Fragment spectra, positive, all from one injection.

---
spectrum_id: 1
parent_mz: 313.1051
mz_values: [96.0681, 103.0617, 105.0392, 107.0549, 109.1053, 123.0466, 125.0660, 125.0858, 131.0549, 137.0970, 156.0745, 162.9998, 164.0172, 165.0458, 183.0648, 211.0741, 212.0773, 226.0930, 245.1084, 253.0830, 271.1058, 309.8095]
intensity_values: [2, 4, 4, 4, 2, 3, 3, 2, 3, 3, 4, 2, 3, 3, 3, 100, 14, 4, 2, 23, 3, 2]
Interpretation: Tentative composition C18H17O5+. This scan alone may not settle the call. RT = 4.5 min

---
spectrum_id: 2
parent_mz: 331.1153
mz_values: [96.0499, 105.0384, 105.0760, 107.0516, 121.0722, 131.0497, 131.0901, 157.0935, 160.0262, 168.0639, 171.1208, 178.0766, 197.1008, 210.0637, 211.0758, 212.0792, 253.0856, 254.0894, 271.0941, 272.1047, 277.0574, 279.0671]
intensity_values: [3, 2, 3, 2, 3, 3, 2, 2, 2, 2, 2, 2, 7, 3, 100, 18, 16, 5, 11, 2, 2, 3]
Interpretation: Tentative composition C18H19O6+. This ion alone may not settle the call. (p = 0.73). RT = 4.5 min.
Peak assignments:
- 211.0758 = C14H11O2+
- 253.0856 = C16H13O3+ (loss of C2H6O3)

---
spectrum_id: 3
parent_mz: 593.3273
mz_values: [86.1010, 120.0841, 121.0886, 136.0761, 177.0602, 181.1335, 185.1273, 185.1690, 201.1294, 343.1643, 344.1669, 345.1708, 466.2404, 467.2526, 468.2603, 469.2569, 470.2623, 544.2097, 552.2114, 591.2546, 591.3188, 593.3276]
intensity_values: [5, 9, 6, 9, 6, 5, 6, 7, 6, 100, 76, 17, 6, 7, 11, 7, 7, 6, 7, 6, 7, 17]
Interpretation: Composition C33H45N4O6+; not identified further. This scan alone may not settle the call. RT = 4.5 min

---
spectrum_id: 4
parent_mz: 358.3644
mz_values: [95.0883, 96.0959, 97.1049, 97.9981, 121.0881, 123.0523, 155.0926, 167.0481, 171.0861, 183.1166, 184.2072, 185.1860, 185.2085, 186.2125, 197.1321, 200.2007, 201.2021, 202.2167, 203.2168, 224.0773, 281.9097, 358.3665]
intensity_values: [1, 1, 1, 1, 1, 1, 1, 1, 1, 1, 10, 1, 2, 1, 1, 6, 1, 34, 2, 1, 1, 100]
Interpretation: Tentative formulas, best first: C22H48NO2+, score 0.66. If right, neutral C22H47NO2, [M+H]+. Assuming C22H48NO2+: main product ions: 202.2167 C12H28NO+, 200.2007 C12H26NO+, 184.2072 C12H26N+. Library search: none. RT = 4.7 min

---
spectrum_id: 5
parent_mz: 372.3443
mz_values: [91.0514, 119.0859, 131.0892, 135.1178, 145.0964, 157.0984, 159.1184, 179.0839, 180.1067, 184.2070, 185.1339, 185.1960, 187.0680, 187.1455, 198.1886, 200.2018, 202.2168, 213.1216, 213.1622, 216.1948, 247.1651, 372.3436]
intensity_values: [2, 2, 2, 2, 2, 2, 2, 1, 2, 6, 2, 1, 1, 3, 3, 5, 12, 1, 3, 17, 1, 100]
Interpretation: Fragments with one fitting formula: 135.1178 C10H15+, 119.0859 C9H11+. No confident formula. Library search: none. RT = 4.8 min

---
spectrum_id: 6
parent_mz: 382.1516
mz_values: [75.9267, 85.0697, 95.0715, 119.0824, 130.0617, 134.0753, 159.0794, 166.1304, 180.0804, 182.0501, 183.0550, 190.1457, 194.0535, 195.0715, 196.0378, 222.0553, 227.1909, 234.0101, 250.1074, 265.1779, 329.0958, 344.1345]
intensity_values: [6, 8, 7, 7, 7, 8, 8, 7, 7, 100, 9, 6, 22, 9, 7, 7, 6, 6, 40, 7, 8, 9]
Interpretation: Ion C16H24N5O4S+, likely [M+H]+ of C16H23N5O4S; structure open. (p = 0.76). RT = 4.8 min.
Peak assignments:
- 119.0824 = C4H11N2O2+
- 130.0617 = C4H8N3O2+
- 134.0753 = C4H12N3S+
- 182.0501 = C6H8N5S+
- 250.1074 = C13H16NO4+
Possible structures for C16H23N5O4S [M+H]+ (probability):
- CSc1nc(NCC=C(C)C)c2ncn(C3OC(CO)C(O)C3O)c2n1, p=0.44
- C=C(C)CCNc1nc(SC)nc2c1ncn2C1OC(CO)C(O)C1O, p=0.06
- CSc1nc2c(NCC=C(C)C)ncnc2n1C1OC(CO)C(O)C1O, p=0.04
- other, p=0.46

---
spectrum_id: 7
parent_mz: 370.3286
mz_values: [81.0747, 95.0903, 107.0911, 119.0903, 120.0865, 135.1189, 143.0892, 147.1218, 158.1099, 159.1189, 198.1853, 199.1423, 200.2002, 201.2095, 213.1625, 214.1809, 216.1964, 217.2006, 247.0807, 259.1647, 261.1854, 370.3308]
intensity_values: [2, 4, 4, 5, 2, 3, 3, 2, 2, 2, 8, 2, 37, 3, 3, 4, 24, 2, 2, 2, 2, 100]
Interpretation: Tentative composition C22H44NO3+. This scan alone may not settle the call. RT = 4.9 min

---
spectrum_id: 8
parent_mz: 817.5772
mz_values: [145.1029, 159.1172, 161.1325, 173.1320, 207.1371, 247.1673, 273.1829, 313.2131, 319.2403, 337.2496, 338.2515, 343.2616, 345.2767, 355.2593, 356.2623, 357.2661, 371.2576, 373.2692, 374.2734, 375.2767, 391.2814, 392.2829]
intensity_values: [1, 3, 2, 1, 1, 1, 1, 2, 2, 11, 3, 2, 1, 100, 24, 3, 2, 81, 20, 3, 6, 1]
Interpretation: Composition C48H81O10+; not identified further. This scan alone may not settle the call. Much of the strong signal is not assigned to this ion. RT = 5.0 min

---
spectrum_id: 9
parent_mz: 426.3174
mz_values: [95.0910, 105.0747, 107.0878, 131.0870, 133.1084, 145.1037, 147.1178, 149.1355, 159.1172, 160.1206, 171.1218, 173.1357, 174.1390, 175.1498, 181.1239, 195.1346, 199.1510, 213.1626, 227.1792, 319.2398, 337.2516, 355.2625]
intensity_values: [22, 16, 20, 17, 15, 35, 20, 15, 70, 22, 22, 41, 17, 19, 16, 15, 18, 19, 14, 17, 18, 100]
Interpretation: Ion C24H44NO5+, likely [M+NH4]+ of C24H40O5; structure open. Much of the strong signal is not assigned to this ion. RT = 5.0 min

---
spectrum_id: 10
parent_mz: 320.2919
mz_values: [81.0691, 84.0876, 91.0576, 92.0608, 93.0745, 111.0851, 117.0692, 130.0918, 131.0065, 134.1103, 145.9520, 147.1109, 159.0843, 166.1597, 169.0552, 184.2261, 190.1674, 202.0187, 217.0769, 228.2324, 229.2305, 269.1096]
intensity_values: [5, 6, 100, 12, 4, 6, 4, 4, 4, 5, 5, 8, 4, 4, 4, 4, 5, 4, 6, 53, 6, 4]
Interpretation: Composition C21H38NO+; not identified further. This scan alone may not settle the call. Much of the strong signal is not assigned to this ion. RT = 5.0 min

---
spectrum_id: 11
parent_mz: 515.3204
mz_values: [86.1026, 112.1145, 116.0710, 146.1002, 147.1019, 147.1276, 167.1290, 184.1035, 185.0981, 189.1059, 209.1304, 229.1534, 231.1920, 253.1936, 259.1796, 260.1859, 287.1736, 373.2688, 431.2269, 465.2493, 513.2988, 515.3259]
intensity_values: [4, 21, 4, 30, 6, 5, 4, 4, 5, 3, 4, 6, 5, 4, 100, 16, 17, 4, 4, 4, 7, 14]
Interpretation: Tentative composition C28H43N4O5+. This scan alone may not settle the call. (p = 0.79). RT = 5.1 min.
Possible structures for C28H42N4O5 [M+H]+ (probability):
- CC(C)CC1NCCN(C(Cc2ccccc2)C(=O)N2CCC(CC(N)=O)C2C(=O)OC(C)(C)C)C1=O, p=0.10
- other, p=0.90

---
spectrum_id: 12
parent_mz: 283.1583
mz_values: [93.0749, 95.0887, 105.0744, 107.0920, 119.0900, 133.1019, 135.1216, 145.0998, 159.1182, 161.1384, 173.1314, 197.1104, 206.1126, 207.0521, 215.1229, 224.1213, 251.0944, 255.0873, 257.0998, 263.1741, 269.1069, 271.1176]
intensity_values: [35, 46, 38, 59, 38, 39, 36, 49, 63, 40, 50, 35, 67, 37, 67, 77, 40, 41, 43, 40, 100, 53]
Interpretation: Fragments with one fitting formula: 133.1019 C10H13+. No confident formula. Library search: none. RT = 5.2 min

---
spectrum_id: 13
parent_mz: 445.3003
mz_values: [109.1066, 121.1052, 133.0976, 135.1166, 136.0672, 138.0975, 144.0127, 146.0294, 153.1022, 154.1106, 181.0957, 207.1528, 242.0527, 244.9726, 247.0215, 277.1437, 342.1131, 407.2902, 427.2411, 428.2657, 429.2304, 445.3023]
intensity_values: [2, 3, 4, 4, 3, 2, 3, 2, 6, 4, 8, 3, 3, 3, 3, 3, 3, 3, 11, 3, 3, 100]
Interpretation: Fragments with one fitting formula: 135.1166 C10H15+, 133.0976 C5H13N2O2+. No confident formula. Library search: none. RT = 5.3 min

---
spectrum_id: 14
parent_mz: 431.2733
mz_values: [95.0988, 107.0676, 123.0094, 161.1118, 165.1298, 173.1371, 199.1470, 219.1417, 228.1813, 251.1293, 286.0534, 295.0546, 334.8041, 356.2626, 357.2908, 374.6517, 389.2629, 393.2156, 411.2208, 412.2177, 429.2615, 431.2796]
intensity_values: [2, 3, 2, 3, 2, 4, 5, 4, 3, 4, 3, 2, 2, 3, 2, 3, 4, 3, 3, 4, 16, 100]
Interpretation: Composition C24H40NaO5+; not identified further. This scan alone may not settle the call. RT = 5.4 min

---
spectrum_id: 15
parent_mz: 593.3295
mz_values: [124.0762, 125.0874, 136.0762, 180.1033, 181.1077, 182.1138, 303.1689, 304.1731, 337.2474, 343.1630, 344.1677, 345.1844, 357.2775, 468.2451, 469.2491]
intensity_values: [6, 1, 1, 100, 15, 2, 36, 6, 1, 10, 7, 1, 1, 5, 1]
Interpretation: [M+H]+ of C33H44N4O6; best candidate, uncertain: Urobilinogen, CCC1=C(C)C(Cc2[nH]c(Cc3[nH]c(CC4NC(=O)C(C)=C4CC)c(C)c3CCC(=O)O)c(CCC(=O)O)c2C)NC1=O. (p = 0.65). RT = 5.6 min.
Peak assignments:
- 124.0762 = C7H10NO+
- 180.1033 = C10H14NO2+
- 343.1630 = C14H23N4O6+
Possible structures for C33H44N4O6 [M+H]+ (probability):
- Urobilinogen, CCC1=C(C)C(Cc2[nH]c(Cc3[nH]c(CC4NC(=O)C(C)=C4CC)c(C)c3CCC(=O)O)c(CCC(=O)O)c2C)NC1=O, p=0.65
- CCC1=C(C)C(Cc2[nH]c(Cc3[nH]c(CC4NC(=O)C(CC)=C4C)c(C)c3CCC(=O)O)c(CCC(=O)O)c2C)NC1=O, p=0.06
- other, p=0.29

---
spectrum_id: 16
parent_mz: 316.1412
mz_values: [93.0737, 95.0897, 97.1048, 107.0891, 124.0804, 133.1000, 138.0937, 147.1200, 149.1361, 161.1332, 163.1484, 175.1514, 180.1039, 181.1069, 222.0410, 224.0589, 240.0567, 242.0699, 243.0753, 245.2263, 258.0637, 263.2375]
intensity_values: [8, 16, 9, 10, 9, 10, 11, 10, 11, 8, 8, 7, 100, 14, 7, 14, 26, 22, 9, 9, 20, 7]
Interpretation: Fragments with one fitting formula: 163.1484 C12H19+, 161.1332 C12H17+. No confident formula. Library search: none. RT = 5.6 min

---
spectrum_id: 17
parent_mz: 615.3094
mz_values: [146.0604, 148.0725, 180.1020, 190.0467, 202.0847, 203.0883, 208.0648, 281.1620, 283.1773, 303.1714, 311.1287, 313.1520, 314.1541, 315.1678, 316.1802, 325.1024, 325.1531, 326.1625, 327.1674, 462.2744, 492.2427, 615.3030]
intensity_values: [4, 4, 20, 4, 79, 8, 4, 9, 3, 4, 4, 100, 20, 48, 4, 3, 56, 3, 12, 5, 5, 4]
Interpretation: [M+Na]+ of C33H44N4O6; best candidate, uncertain: Urobilinogen, CCC1=C(C)C(Cc2[nH]c(Cc3[nH]c(CC4NC(=O)C(C)=C4CC)c(C)c3CCC(=O)O)c(CCC(=O)O)c2C)NC1=O. (p = 0.55). RT = 5.6 min.
Peak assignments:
- 146.0604 = C9H8NO+
- 180.1020 = C10H14NO2+
- 202.0847 = C10H13NNaO2+
Possible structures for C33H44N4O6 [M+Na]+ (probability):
- Urobilinogen, CCC1=C(C)C(Cc2[nH]c(Cc3[nH]c(CC4NC(=O)C(C)=C4CC)c(C)c3CCC(=O)O)c(CCC(=O)O)c2C)NC1=O, p=0.55
- CCC1=C(C)C(Cc2[nH]c(Cc3[nH]c(CC4NC(=O)C(CC)=C4C)c(C)c3CCC(=O)O)c(CCC(=O)O)c2C)NC1=O, p=0.16
- other, p=0.29

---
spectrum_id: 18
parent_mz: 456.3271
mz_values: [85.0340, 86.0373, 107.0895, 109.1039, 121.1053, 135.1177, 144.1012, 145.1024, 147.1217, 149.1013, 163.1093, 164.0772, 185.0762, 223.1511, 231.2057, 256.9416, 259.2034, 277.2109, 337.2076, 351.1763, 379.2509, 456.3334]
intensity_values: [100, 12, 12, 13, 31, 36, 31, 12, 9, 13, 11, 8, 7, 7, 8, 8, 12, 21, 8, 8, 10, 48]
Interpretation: Tentative composition C25H46NO6+. Much of the strong signal is not assigned to this ion. RT = 5.7 min

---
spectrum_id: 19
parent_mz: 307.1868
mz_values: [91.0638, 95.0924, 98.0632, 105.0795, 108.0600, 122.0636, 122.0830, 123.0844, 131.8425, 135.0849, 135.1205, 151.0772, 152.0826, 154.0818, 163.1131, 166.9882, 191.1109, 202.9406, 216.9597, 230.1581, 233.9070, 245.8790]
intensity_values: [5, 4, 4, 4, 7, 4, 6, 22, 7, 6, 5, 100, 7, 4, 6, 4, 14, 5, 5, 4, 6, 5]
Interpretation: Composition C18H27O4+; not identified further. This scan alone may not settle the call. Much of the strong signal is not assigned to this ion. RT = 5.7 min

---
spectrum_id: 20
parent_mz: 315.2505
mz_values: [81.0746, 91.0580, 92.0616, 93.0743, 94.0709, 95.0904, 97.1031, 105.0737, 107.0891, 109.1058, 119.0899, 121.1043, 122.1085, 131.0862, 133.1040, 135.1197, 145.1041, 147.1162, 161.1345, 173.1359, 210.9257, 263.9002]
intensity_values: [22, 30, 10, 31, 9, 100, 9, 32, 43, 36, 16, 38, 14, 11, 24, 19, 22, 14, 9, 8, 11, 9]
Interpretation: Composition C18H35O4+; not identified further. This scan alone may not settle the call. Much of the strong signal is not assigned to this ion. RT = 5.8 min

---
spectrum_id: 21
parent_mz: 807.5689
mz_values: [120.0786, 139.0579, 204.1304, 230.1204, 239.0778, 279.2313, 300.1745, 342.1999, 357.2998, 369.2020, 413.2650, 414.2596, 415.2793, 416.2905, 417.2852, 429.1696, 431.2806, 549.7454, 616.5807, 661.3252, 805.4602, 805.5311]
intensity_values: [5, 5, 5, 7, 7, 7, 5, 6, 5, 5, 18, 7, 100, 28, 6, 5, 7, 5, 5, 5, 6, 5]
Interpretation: Composition C48H80NaO8+; not identified further. RT = 5.8 min

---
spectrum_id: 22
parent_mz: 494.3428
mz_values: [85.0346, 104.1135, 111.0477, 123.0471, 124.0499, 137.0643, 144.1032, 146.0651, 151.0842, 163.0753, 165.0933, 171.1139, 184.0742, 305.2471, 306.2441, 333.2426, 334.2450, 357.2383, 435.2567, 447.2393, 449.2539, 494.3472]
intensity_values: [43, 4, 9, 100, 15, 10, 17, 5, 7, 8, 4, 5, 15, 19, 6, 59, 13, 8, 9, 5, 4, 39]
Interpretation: Tentative composition C28H48NO6+. Much of the strong signal is not assigned to this ion. RT = 5.9 min

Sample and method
Source: Mus musculus
Instrument: maXis 4G
Preparation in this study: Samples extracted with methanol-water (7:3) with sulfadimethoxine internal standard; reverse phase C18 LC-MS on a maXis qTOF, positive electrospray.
Treatment: PLT bile acid gavage
Extract: methanol-water (7:3)
Material: caecum
Project: Bile acids gavage experiment
Repository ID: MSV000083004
